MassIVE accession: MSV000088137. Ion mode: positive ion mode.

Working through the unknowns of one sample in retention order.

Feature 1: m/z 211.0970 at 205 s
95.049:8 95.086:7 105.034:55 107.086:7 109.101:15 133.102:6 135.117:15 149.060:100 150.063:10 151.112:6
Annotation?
[M+H]+ of C11H14O4; best candidate, uncertain: 2-(2-Hydroxyethoxy)ethyl benzoate, O=C(OCCOCCO)c1ccccc1. Class: Benzene and substituted derivatives.
Candidates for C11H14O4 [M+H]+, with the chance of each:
- 0.65 2-(2-Hydroxyethoxy)ethyl benzoate, O=C(OCCOCCO)c1ccccc1
- 0.35 other

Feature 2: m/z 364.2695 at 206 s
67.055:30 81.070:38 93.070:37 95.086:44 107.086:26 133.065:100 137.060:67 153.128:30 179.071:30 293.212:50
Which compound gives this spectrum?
Tentative composition C18H38NO6+.

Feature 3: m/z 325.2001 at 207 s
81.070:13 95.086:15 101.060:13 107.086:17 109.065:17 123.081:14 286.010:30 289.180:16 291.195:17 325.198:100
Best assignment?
Neutral losses: 2 H2O to 289.180. Small ions: 109.065 C7H9O+, 107.086 C8H11+, 95.086 C7H11+.

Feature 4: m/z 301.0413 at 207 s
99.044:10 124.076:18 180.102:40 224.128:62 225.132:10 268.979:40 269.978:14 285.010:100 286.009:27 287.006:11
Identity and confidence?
Likely siloxane background ion.

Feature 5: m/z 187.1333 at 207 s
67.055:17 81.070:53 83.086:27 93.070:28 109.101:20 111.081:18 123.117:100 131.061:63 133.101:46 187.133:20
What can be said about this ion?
Neutral losses: 3 H2O to 133.101, CH2O2 + H2O to 123.117. C10H19O3+; most likely C10H18O3 as [M+H]+. No structure assigned.
Candidates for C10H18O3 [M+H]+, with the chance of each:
- 0.08 Epomediol, CC1(C)OC2(C)C(O)CC1CC2O
- 0.03 Cyclobutyrol, CCC(C(=O)O)C1(O)CCCCC1
- 0.89 other

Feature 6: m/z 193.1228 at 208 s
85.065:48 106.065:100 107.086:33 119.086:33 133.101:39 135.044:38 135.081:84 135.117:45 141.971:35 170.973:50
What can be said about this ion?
Neutral losses: C2H4O2 to 133.101. Small ions: 135.117 C10H15+, 135.081 C9H11O+, 85.065 C5H9O+.

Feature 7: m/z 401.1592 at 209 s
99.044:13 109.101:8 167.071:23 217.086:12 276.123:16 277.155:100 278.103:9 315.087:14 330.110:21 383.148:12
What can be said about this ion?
Neutral losses: H2O to 383.148. Tentative composition C22H25O7+. Much of the strong signal is not assigned to this ion.

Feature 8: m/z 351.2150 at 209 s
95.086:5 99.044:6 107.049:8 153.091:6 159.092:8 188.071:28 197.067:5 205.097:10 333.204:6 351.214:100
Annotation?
Neutral losses: H2O to 333.204. C18H32NaO5+; most likely C18H32O5 as [M+Na]+. No structure assigned. This scan alone may not settle the call.
